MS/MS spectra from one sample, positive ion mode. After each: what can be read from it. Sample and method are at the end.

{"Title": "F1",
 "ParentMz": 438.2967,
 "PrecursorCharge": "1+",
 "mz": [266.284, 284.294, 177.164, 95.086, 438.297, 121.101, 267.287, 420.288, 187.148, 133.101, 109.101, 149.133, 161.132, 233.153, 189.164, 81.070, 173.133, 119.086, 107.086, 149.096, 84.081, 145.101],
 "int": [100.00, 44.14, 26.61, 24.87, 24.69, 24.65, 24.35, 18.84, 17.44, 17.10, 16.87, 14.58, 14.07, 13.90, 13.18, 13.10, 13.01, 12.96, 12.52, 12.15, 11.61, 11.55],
 "ann": ["C18H36N+", "C18H38NO+", "C13H21+", "C7H11+", "C21H45NO6P+ (precursor)", "C9H13+", "", "C21H43NO5P+ (H2O lost)", "C14H19+", "C10H13+", "C8H13+", "C11H17+", "C12H17+", "C15H21O2+", "C14H21+", "C6H9+", "C13H17+", "C9H11+", "C8H11+", "C10H13O+", "C5H10N+", "C11H13+"]}
Call: Probably LPE O-16:1, C21H44NO6P, as [M+H]+. Retention time: 5.2 min.

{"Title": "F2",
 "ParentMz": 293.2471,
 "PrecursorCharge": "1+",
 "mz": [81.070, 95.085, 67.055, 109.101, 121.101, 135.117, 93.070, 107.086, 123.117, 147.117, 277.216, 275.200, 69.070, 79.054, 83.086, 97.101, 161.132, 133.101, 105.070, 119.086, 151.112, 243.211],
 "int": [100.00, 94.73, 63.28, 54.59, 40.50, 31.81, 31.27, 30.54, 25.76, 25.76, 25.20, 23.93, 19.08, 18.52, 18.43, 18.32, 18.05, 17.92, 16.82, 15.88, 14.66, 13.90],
 "ann": ["C6H9+", "C7H11+", "C5H7+", "C8H13+", "C9H13+", "C10H15+", "C7H9+", "C8H11+", "C9H15+", "C11H15+", "C18H29O2+ (CH4 lost)", "", "C5H9+", "C6H7+", "C6H11+", "C7H13+", "C12H17+", "C10H13+", "C8H9+", "C9H11+", "C10H15O+", "C18H27+ (CH6O2 lost)"]}
Call: Tentatively the lipid FA 18:3 methyl ester (C19H32O2, [M+H]+). Retention time: 5.3 min.

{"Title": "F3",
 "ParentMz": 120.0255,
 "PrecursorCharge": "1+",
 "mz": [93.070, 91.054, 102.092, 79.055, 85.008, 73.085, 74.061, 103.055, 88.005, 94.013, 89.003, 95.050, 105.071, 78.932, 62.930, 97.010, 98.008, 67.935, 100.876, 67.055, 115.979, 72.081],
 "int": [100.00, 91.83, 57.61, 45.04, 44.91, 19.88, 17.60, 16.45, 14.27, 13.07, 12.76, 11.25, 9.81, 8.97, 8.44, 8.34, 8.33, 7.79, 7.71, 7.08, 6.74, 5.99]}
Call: Reads as inorganic or metal-containing ion. This scan alone may not settle the call. Retention time: 5.2 min.

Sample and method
Organism or sample type: Mus musculus
Instrument: Q-Exactive
Preparation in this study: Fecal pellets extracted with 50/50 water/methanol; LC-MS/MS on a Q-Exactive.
Extract: 50/50 water/methanol
Cage: 1
Setting: In chamber
Material: feces
Latitude and longitude as deposited: 32.84 N, 117.26 W
Time: collection 1
Dose: 8 weeks
Medium: high-fat diet
Genotype: LDLR knockout
Treatment: intermittent hypoxia (IHH)
Study: Mouse Fecal Metabolites
